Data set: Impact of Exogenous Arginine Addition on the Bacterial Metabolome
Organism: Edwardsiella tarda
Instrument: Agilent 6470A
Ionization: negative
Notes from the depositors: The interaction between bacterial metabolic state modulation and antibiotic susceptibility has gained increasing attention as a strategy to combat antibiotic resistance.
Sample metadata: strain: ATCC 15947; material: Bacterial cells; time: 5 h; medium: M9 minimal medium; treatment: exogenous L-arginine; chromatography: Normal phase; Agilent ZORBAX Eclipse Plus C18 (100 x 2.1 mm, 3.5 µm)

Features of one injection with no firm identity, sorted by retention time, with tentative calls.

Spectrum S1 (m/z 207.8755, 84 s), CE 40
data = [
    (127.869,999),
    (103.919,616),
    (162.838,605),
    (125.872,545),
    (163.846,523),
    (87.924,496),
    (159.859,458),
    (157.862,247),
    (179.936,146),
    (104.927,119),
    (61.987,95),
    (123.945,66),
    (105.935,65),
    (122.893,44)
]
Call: Likely inorganic or metal-containing ion. (p = 0.80) The spectrum may be mixed.

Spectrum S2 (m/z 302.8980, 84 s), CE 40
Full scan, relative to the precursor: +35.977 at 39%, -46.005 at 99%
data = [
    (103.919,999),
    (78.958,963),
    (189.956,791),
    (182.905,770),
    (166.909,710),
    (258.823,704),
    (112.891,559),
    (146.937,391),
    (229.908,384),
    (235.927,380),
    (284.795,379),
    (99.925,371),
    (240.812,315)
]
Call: Likely inorganic or metal-containing ion. (p = 0.65)

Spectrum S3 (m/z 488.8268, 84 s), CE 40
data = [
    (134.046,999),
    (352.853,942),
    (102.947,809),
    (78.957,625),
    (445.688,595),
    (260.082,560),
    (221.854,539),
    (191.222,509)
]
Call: Likely inorganic or metal-containing ion. (p = 0.65) The spectrum may be mixed.

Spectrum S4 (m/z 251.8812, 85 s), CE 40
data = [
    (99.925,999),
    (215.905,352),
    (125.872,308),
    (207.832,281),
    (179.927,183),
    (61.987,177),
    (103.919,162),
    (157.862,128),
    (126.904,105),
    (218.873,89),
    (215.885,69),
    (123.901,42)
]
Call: Likely inorganic or metal-containing ion. (p = 0.80) The spectrum may be mixed.

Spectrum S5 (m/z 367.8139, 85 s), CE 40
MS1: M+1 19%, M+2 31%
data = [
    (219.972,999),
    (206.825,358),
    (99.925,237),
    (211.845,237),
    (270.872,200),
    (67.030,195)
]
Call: Likely inorganic or metal-containing ion. (p = 0.65)

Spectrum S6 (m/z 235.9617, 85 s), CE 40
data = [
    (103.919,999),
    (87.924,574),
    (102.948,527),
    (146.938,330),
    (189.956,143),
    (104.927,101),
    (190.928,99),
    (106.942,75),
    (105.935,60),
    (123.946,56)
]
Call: Likely inorganic or metal-containing ion. (p = 0.80) The spectrum may be mixed.

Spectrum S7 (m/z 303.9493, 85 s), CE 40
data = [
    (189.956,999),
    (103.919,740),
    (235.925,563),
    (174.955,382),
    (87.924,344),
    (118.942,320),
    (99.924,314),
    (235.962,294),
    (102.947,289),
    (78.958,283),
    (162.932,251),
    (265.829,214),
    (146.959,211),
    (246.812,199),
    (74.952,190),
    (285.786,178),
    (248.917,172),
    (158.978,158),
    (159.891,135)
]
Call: Likely inorganic or metal-containing ion. (p = 0.80) The spectrum may be mixed.

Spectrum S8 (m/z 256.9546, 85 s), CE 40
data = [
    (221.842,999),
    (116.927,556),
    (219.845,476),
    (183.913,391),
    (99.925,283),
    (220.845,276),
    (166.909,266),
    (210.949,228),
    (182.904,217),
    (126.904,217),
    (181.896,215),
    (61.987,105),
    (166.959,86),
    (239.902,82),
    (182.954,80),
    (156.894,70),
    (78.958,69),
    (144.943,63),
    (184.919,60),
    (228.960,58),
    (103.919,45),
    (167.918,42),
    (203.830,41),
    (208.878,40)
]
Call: Likely inorganic or metal-containing ion. (p = 0.80) The spectrum may be mixed.

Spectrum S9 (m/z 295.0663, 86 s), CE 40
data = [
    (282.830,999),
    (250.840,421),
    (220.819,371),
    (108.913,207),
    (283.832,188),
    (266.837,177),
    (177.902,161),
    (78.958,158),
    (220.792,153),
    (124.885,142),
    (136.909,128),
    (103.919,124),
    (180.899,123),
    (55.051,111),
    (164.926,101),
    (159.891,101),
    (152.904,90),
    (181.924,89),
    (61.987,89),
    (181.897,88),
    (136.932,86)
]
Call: Likely inorganic or metal-containing ion. This scan alone may not settle the call. (p = 0.78) The spectrum may be mixed.

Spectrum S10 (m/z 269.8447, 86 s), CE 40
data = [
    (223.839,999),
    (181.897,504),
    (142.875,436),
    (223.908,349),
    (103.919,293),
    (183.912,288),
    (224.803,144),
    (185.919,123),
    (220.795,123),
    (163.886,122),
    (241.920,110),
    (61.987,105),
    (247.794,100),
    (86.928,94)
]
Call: Likely inorganic or metal-containing ion. (p = 0.80) The spectrum may be mixed.

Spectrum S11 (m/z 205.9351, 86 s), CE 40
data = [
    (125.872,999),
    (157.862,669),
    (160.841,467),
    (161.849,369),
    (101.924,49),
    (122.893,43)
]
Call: Likely inorganic or metal-containing ion. (p = 0.80) The spectrum may be mixed.

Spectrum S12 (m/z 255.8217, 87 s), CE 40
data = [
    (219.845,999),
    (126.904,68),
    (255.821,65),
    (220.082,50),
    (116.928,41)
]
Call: Likely inorganic or metal-containing ion. (p = 0.80)

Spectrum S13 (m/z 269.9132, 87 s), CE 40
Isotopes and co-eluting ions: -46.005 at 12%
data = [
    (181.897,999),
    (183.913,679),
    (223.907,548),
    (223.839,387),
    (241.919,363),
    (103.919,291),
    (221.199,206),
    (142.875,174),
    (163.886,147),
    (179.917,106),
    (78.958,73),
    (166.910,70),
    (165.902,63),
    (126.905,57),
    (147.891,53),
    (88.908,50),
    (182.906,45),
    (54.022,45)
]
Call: Likely inorganic or metal-containing ion. (p = 0.80)

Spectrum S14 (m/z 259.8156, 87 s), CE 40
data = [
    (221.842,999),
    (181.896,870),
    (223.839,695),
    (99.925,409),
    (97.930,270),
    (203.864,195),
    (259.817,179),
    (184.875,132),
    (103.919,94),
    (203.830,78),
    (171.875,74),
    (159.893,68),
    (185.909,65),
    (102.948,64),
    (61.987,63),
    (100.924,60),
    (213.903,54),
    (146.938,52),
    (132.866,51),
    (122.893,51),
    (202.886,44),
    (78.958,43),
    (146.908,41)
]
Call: Likely inorganic or metal-containing ion. (p = 0.80) The spectrum may be mixed.

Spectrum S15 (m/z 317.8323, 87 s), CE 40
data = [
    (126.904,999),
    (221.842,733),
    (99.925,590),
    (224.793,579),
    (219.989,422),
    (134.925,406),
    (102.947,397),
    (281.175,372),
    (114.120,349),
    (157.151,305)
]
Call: Likely inorganic or metal-containing ion. (p = 0.65) The spectrum may be mixed.

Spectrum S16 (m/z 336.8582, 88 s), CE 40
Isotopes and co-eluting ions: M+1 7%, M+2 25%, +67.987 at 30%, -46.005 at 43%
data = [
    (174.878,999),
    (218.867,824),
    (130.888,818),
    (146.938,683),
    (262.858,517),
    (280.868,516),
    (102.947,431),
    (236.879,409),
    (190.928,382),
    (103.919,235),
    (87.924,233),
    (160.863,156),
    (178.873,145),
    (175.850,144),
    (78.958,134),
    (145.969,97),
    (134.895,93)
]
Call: Likely inorganic or metal-containing ion. (p = 0.80)
